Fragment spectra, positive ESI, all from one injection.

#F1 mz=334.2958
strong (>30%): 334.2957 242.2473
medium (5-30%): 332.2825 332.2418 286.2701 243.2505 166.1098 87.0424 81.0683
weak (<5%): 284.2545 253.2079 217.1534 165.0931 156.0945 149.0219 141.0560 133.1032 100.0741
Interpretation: The ion is C18H40NO4+. This scan alone may not settle the call. Retention time: 319 s.

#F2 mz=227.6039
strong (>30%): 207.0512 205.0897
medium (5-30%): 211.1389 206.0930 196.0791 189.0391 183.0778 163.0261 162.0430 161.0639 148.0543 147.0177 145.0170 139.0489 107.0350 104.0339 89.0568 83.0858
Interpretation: Unknown. Retention time: 168 s.

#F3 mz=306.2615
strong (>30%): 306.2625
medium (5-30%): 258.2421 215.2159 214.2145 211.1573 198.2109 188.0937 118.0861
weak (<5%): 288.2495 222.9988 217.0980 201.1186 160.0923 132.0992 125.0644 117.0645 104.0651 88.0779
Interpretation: Precursor loses H2O to 288.2495. Retention time: 273 s.

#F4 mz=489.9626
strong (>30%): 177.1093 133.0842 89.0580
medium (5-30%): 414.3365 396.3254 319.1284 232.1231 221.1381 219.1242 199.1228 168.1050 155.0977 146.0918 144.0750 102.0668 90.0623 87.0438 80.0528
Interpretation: By mass alone: 146.0918 C5H12N3O2+, 87.0438 C4H7O2+. Retention time: 234 s.

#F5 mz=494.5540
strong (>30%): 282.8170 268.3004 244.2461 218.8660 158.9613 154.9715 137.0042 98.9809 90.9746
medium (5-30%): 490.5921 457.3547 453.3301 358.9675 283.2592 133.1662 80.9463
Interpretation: Likely inorganic or metal-containing ion. Retention time: 610 s.

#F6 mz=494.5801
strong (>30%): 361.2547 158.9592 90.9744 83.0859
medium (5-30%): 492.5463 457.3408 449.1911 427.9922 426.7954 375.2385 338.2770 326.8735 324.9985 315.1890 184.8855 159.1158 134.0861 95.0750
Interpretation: By mass alone: 159.1158 C12H15+, 83.0859 C6H11+. Retention time: 611 s.

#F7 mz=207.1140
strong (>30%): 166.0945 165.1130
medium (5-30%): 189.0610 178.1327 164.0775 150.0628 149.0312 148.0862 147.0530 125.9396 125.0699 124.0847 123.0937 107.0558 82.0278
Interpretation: No confident match or formula. Retention time: 555 s.

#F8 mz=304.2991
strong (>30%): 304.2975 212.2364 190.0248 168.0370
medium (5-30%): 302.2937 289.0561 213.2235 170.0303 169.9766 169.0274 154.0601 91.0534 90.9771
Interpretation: The ion is C21H38N+. Much of the strong signal is not assigned to this ion. Retention time: 630 s.

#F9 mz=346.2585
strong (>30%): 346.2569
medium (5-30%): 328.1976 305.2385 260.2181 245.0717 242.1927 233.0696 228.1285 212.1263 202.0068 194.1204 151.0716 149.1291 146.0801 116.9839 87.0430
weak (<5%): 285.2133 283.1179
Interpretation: By mass alone: 146.0801 C6H12NO3+, 87.0430 C4H7O2+. Retention time: 267 s.

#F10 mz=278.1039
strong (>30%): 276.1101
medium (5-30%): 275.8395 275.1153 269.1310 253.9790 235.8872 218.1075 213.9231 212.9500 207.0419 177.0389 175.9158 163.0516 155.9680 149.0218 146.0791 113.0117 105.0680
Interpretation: Ion formula probably C14H16NO5+. This scan alone may not settle the call. Retention time: 135 s.

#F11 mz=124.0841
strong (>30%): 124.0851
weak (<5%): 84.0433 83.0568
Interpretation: Ion formula probably C4H11N3Na+. This scan alone may not settle the call. Retention time: 462 s.

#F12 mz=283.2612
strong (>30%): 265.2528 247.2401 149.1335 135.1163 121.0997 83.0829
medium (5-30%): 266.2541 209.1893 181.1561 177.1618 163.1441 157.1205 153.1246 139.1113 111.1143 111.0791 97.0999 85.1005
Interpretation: Precursor loses 2 H2O to 247.2401. The ion is C18H35O2+. This scan alone may not settle the call. Retention time: 389 s.

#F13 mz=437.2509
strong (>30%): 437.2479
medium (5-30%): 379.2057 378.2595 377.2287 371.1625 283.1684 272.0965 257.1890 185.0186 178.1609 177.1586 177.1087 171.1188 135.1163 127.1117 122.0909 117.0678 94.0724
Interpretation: Precursor loses C2H4O2 to 377.2287, C6H12O6 to 257.1890. By mass alone: 135.1163 C10H15+, 127.1117 C8H15O+. Retention time: 352 s.

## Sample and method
Sample origin: Homo sapiens
Acquired on: maXis impact HD
This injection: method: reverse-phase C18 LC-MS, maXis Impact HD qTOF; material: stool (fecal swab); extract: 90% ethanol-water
Title: American Gut Phase 1 - Metabolomics
Repository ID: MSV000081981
